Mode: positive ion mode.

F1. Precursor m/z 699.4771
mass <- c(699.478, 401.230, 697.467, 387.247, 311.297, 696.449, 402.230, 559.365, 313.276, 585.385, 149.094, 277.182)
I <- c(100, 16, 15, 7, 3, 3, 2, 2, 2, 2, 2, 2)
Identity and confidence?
Ion formula probably C40H68NaO8+. A better scan would help confirm this. Observed at 570 s.

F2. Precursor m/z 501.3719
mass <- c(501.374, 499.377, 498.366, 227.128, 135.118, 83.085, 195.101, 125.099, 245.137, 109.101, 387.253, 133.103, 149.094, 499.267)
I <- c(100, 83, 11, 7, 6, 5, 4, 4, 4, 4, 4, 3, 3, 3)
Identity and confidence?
Fragments with one fitting formula: 135.118 C10H15+, 83.085 C6H11+. Observed at 520 s.

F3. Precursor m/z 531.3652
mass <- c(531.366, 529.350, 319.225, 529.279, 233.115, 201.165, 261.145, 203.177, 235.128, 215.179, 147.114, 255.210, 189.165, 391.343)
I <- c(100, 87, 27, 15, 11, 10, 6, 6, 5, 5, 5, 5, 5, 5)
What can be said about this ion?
Ion formula probably C30H52NaO6+. A better scan would help confirm this. Observed at 512 s.

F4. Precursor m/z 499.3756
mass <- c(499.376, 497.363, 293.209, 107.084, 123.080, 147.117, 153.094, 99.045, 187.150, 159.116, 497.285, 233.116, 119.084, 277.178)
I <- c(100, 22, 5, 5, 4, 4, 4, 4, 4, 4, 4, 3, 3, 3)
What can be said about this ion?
Ion formula probably C30H52NaO4+. (p = 0.68). Observed at 493 s.
Candidates for C30H52O4 [M+Na]+, with the chance of each: Panaxatriol, CC1(C)CCCC(C)(C2CCC3(C)C2C(O)CC2C4(C)CCC(O)C(C)(C)C4C(O)CC23C)O1 0.26; something else 0.74
Annotated peaks: 99.045 C5H7O2+; 123.080 C8H11O+; 147.117 C11H15+; 159.116 C12H15+; 499.376 C30H52NaO4+ (precursor)

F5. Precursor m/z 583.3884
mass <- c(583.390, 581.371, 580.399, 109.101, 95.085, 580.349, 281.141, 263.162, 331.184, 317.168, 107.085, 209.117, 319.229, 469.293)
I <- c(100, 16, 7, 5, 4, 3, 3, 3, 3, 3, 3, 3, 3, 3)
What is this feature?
Fragments with one fitting formula: 109.101 C8H13+, 107.085 C8H11+. Observed at 518 s.

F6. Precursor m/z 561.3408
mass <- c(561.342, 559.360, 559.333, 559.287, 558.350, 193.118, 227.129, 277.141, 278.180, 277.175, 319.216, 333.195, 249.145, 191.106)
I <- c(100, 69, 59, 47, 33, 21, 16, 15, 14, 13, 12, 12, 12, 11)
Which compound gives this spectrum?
Unassigned. Observed at 489 s.

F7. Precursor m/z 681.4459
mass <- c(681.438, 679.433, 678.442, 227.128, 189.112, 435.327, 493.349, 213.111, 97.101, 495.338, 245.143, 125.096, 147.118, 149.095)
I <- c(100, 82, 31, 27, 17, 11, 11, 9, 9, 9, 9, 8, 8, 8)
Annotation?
Fragments with one fitting formula: 97.101 C7H13+. Observed at 492 s.

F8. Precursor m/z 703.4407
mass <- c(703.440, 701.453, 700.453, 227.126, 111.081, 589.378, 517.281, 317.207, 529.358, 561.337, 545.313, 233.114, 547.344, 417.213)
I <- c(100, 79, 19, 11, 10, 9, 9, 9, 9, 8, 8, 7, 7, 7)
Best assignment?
No confident match or formula. Observed at 491 s.

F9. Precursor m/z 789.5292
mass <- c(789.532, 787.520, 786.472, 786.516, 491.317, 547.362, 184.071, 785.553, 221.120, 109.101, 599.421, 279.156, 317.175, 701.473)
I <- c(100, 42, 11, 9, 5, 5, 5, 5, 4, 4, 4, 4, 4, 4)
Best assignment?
Fragments with one fitting formula: 109.101 C8H13+. Observed at 537 s.

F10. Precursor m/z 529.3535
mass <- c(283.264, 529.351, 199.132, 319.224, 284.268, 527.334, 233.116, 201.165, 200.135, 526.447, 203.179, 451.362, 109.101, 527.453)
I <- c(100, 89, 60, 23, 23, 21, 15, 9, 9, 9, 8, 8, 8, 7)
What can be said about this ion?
Ion formula probably C30H50NaO6+. A better scan would help confirm this. (p = 0.66). Observed at 514 s.
Annotated peaks: 109.101 C8H13+; 199.132 C11H19O3+; 201.165 C15H21+; 203.179 C15H23+; 283.264 C18H35O2+; 319.224 C18H32NaO3+; 529.351 C30H50NaO6+ (precursor)

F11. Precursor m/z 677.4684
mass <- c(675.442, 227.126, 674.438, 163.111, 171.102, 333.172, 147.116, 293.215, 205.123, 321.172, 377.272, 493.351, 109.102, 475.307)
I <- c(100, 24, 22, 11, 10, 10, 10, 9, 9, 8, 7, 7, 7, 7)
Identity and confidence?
Fragments with one fitting formula: 109.102 C8H13+. Observed at 499 s.

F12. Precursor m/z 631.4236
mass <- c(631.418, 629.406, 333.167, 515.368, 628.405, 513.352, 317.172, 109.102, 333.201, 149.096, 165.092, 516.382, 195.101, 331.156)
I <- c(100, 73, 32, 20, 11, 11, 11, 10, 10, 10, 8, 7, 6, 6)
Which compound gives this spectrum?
Fragments with one fitting formula: 165.092 C10H13O2+, 109.102 C8H13+. Observed at 519 s.

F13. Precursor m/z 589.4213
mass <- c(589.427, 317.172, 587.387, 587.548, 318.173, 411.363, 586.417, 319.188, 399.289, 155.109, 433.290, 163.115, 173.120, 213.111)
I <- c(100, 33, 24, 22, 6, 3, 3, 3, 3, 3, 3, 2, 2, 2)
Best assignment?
No annotation. Observed at 515 s.

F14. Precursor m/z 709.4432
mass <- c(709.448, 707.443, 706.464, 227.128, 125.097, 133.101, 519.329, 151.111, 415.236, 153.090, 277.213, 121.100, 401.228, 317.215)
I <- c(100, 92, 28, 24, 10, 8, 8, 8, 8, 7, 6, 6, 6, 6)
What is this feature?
Fragments with one fitting formula: 133.101 C10H13+, 125.097 C8H13O+. Observed at 494 s.

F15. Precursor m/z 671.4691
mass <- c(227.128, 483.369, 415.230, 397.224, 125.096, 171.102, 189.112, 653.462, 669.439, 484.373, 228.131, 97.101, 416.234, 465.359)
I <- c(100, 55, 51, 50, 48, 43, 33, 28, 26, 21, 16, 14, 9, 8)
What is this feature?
Ion formula probably C37H67O10+. Observed at 573 s.
Annotated peaks: 97.101 C7H13+; 125.096 C8H13O+; 171.102 C9H15O3+; 189.112 C9H17O4+; 227.128 C12H19O4+; 397.224 C21H33O7+; 415.230 C21H35O8+; 465.359 C28H49O5+; 483.369 C28H51O6+; 653.462 C37H65O9+ loss of H2O

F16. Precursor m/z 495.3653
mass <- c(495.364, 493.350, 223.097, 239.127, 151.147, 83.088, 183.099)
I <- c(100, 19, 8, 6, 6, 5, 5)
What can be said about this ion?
Ion formula probably C27H52NaO6+. Observed at 551 s.

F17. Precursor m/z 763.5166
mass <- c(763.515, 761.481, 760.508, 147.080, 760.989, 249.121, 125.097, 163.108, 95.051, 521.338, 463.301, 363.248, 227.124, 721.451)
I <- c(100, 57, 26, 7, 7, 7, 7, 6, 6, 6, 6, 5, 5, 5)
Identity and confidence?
Ion formula probably C38H76NaO13+. This ion alone may not settle the call. Observed at 530 s.

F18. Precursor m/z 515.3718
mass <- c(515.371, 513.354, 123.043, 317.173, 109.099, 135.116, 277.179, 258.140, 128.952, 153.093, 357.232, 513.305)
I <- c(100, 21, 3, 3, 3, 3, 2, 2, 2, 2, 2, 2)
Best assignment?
Candidate ion formulas, none certain: C30H52NaO5+ 0.09. Observed at 553 s.

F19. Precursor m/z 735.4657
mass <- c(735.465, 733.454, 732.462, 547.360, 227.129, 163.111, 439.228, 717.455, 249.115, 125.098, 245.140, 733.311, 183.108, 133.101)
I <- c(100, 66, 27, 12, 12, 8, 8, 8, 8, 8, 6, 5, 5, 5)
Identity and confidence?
Losses from the precursor: H2O to 717.455. Fragments with one fitting formula: 133.101 C10H13+. Observed at 500 s.

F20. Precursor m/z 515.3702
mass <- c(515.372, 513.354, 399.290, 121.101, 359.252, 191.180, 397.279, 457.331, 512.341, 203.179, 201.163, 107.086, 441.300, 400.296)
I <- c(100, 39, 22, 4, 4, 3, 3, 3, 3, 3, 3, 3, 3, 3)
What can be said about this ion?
Fragments with one fitting formula: 121.101 C9H13+, 107.086 C8H11+. Observed at 487 s.

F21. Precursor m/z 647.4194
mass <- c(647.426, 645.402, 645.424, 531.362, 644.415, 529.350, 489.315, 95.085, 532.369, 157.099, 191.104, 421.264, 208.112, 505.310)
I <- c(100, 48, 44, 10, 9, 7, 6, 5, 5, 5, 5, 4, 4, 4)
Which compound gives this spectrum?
Fragments with one fitting formula: 95.085 C7H11+. Observed at 494 s.

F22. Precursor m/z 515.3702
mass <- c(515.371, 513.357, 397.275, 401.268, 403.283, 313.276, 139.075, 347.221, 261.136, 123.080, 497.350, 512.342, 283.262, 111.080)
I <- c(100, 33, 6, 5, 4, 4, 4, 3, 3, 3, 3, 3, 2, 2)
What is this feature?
Candidate ion formulas, none certain: C27H51N2O7+ 0.15. Observed at 522 s.

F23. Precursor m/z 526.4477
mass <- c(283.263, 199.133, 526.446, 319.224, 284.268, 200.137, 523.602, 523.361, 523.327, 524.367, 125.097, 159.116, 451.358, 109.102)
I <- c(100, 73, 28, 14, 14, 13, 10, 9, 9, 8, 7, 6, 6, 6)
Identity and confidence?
Fragments with one fitting formula: 159.116 C12H15+, 125.097 C8H13O+, 109.102 C8H13+. Observed at 514 s.

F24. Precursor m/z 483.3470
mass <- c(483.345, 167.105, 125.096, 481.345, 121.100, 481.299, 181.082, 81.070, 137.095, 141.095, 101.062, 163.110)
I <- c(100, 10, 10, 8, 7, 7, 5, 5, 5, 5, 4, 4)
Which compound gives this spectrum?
Ion formula probably C31H47O4+. A better scan would help confirm this. Observed at 512 s.

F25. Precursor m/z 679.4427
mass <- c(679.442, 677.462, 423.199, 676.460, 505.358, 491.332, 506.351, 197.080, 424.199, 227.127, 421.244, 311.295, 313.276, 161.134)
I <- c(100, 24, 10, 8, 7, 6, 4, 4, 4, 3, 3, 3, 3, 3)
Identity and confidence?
The ion is C36H64NaO10+. Observed at 567 s.

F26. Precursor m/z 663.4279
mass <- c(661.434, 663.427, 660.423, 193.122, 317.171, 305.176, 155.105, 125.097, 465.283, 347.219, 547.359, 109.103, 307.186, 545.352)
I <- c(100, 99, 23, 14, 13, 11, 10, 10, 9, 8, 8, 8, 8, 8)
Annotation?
No annotation. Observed at 503 s.

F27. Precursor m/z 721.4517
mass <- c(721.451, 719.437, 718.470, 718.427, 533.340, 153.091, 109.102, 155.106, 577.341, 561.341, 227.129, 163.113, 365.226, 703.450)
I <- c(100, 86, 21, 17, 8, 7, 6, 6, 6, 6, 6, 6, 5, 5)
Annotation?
Fragments with one fitting formula: 163.113 C11H15O+, 109.102 C8H13+. Observed at 492 s.

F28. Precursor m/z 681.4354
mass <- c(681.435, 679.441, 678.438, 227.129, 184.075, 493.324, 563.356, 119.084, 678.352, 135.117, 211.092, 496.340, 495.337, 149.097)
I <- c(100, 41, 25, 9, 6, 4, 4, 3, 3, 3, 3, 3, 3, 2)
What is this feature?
Ion formula probably C39H62NaO8+. A better scan would help confirm this. Observed at 485 s.

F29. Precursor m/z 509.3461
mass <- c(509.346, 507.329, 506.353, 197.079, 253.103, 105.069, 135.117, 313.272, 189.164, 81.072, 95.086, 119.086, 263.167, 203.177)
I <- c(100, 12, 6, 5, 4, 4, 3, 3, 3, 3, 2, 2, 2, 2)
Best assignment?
Fragments with one fitting formula: 135.117 C10H15+, 119.086 C9H11+, 95.086 C7H11+. Observed at 539 s.

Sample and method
Species: Homo sapiens
Instrument: maXis
Study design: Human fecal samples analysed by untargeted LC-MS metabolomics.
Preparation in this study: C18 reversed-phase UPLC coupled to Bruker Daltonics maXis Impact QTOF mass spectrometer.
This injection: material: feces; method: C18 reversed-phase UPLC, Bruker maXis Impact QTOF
Data set: ONR - Human- QTOF
